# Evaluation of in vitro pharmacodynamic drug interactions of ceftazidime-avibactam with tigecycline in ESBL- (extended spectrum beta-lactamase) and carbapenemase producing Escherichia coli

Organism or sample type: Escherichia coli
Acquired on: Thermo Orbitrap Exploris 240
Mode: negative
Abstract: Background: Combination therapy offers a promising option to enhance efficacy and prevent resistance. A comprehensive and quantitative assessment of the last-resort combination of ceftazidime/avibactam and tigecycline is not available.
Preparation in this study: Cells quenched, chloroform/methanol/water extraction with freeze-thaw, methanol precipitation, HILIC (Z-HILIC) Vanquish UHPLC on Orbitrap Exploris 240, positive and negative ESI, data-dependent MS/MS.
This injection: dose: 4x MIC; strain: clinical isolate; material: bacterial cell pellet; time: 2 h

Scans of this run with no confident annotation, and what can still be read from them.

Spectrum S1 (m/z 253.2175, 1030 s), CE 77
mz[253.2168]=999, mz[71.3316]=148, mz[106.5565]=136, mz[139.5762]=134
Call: Composition C16H29O2-; not identified further. This scan alone may not settle the call.

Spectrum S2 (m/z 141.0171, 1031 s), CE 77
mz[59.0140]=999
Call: Tentative composition C4H6NaO4-. Another ion of the same compound would help confirm this.
Assigned peaks: m/z 59.0140 C2H3O2- loss of C2H3NaO2

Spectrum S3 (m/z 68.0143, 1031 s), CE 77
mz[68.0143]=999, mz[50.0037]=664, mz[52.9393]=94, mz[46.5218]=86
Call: Ion C3H2NO-, likely [M-H]- of C3H3NO; structure open.
Assigned peaks: m/z 50.0037 C3N- loss of H2O; m/z 68.0143 C3H2NO- precursor

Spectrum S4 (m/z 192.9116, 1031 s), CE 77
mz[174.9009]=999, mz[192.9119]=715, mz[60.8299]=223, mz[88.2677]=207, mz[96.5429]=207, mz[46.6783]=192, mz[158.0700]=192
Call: Likely inorganic or metal-containing ion. This scan alone may not settle the call.

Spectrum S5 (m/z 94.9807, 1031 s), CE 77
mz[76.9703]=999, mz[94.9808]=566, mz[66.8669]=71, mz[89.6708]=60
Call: Composition CH3O3S-; not identified further. This scan alone may not settle the call.
Structure candidates for CH4O3S [M-H]-, most likely first: Methanesulfonic acid, CS(=O)(=O)O, p=0.23; C=S(=O)(O)O, p=0.03; not listed, p=0.74
Assigned peaks: m/z 76.9703 CHO2S- loss of H2O; m/z 94.9808 CH3O3S- precursor

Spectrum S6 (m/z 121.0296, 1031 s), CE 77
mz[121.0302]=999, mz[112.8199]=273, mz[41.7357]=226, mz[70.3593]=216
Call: Composition C7H5O2-; not identified further. This scan alone may not settle the call.

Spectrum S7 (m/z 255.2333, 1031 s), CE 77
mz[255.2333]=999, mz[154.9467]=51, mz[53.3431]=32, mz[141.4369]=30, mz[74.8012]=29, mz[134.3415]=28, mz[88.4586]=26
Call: Composition C16H31O2-; not identified further. This scan alone may not settle the call.

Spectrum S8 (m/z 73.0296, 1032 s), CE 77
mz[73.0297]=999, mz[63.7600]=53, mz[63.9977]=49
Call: Composition C3H5O2-; not identified further. This scan alone may not settle the call.

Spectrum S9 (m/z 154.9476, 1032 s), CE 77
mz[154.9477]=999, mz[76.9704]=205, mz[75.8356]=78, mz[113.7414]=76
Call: Composition C2H3O4S2-; not identified further. This scan alone may not settle the call. The spectrum may be mixed.
Assigned peaks: m/z 76.9704 CHO2S- loss of CH2O2S; m/z 154.9477 C2H3O4S2- precursor

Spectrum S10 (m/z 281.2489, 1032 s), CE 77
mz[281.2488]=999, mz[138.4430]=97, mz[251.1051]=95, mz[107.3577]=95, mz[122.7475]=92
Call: Composition C18H33O2-; not identified further. This scan alone may not settle the call.

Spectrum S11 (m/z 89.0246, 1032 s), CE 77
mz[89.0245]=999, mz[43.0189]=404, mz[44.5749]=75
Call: Composition C3H5O3-; not identified further. This scan alone may not settle the call.
Assigned peaks: m/z 43.0189 C2H3O- loss of CH2O2; m/z 89.0245 C3H5O3- precursor

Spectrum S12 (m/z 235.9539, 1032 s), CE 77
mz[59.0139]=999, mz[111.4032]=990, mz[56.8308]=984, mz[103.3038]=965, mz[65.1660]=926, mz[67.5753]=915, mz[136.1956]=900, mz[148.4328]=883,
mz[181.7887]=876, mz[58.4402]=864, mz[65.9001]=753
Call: Likely inorganic or metal-containing ion. This scan alone may not settle the call.

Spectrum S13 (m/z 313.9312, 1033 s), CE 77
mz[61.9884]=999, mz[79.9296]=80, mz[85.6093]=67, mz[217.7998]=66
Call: Likely inorganic or metal-containing ion. This scan alone may not settle the call.

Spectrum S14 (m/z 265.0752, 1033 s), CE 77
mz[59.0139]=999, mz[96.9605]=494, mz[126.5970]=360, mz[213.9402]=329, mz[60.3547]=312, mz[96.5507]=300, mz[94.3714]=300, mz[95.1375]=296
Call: Tentative composition C10H17O6S-. Much of the strong signal is not assigned to this ion.

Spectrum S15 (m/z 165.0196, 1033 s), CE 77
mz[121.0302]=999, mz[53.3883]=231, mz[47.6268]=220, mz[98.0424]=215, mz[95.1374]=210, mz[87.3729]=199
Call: Composition C8H5O4-; not identified further. This scan alone may not settle the call. Much of the strong signal is not assigned to this ion.

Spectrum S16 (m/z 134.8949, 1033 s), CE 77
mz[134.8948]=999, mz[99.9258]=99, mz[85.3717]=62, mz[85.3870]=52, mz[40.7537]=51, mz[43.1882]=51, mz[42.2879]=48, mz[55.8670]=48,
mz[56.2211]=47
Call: Likely inorganic or metal-containing ion. This scan alone may not settle the call.

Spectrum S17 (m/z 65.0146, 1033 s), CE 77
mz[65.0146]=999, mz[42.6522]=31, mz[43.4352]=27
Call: Composition C3HN2-; not identified further. This scan alone may not settle the call.

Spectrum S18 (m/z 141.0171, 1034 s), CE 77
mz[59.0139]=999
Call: Tentative composition C4H6NaO4-. Another ion of the same compound would help confirm this.
Assigned peaks: m/z 59.0139 C2H3O2- loss of C2H3NaO2

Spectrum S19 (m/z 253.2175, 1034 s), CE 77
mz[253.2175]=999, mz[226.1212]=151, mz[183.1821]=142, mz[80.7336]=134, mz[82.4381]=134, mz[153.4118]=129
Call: Composition C16H29O2-; not identified further. This scan alone may not settle the call.
